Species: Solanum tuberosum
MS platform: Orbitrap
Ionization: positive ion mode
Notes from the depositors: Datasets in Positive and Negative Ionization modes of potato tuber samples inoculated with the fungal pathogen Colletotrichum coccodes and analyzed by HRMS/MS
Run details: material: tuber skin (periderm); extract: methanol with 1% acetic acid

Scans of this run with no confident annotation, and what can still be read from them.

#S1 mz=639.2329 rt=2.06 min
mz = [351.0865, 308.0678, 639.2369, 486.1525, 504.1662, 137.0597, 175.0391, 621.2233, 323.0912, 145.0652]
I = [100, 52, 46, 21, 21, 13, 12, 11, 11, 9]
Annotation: C36H35N2O9+; most likely C36H34N2O9 as [M+H]+. No structure assigned.
Possible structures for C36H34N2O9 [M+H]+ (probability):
COc1cc(C2Oc3c(OC)cc(C=CC(=O)NC=Cc4ccc(O)cc4)cc3C2C(=O)NCC(O)c2ccc(O)cc2)ccc1O (in silico) (0.07)
COc1cc(C=C(Oc2ccc(C=CC(=O)NC=Cc3ccc(O)cc3)cc2OC)C(=O)NCC(O)c2ccc(O)cc2)ccc1O (in silico) (0.05)
none of these (0.88)
Peaks:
137.0597 C8H9O2+
145.0652 C10H9O+
175.0391 C10H7O3+
308.0678 C18H12O5+•
323.0912 C19H15O5+
351.0865 C20H15O6+
504.1662 C28H26NO8+ (loss of C8H9NO)
621.2233 C36H33N2O8+ (loss of H2O)
639.2369 precursor

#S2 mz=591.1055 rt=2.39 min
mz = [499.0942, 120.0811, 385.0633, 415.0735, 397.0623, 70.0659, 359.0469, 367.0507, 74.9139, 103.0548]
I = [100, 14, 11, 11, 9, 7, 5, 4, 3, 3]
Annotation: Mass differences fit C6H8O6 to 415.0735. Low-mass fragments fit 120.0811 C8H10N+, 70.0659 C4H8N+.

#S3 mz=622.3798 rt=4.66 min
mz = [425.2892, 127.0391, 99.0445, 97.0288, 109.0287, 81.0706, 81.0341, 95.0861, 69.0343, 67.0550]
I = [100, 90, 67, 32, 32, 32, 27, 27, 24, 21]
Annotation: [M+NH4]+ of C30H52O12; a weak lead is CCCCCC=CCC=CCCCCCCCC(=O)OCC1OC(OC2OC(CO)C(O)C(O)C2O)C(O)C(O)C1O or something close to it.
Possible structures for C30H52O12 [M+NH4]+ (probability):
CCCCCC=CCC=CCCCCCCCC(=O)OCC1(OC2OC(CO)C(O)C(O)C2O)OC(CO)C(O)C1O (0.06)
CCCCCC=CCC=CCCCCCCCC(=O)OCC1OC(OC2(CO)OC(CO)C(O)C2O)C(O)C(O)C1O (0.06)
CCCCCC=CCC=CCCCCCCCC(=O)OCC1OC(CO)(OC2OC(CO)C(O)C(O)C2O)C(O)C1O (0.03)
CCCCCC=CCC=CCCCCCCCC(=O)OCC1OC(OC2OC(CO)C(O)C(O)C2O)C(O)C(O)C1O (0.03)
none of these (0.82)
Peaks:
67.0550 C5H7+
69.0343 C4H5O+
81.0341 C5H5O+
81.0706 C6H9+
95.0861 C7H11+
97.0288 C5H5O2+
99.0445 C5H7O2+
109.0287 C6H5O2+
127.0391 C6H7O3+
425.2892 C24H41O6+ (loss of C6H15NO6)

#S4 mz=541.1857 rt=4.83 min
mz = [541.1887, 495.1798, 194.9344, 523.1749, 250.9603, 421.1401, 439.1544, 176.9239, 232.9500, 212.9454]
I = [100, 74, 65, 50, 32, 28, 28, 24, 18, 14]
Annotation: Tentative composition C32H29O8+.

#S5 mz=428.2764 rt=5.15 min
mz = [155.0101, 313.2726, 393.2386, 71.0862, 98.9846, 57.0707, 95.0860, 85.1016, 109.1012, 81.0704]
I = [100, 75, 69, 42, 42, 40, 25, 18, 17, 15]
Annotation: Probably LPA 16:0, C19H39O7P, as [M+NH4]+.
Peaks:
57.0707 C4H9+
71.0862 C5H11+
81.0704 C6H9+
85.1016 C6H13+
95.0860 C7H11+
98.9846 H4O4P+
109.1012 C8H13+
155.0101 C3H8O5P+
393.2386 C19H38O6P+ (loss of H2O + NH3)

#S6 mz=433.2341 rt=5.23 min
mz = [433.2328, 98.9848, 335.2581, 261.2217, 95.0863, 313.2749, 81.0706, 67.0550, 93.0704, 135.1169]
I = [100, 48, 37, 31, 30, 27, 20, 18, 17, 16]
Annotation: C21H38O7P+; most likely C21H37O7P as [M+H]+. No structure assigned. Class: Glycerophospholipids.
Peaks:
67.0550 C5H7+
81.0706 C6H9+
93.0704 C7H9+
95.0863 C7H11+
98.9848 H4O4P+
135.1169 C10H15+
261.2217 C18H29O+ (loss of C3H9O6P)
313.2749 C19H37O3+ (loss of C2HO4P)
335.2581 C21H35O3+ (loss of H3PO4)
433.2328 precursor
